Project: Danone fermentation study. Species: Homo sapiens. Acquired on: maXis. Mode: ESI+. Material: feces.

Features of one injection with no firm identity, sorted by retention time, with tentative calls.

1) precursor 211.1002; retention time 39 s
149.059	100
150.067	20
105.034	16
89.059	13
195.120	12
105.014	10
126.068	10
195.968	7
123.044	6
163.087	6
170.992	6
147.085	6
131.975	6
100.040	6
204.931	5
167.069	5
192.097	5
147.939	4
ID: Small ions: 89.059 C4H9O2+. Formula: undetermined. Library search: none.

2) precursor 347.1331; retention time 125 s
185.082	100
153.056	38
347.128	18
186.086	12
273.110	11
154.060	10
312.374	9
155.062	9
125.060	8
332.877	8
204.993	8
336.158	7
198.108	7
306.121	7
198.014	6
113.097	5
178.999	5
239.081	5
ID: Ion formula C15H23O9+; adduct and structure open.

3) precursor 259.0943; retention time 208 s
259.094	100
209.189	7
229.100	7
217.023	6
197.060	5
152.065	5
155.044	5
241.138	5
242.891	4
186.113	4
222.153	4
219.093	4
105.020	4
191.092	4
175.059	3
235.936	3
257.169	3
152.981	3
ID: Tentative composition C13H16NaO4+. Another ion of the same compound would help confirm this.
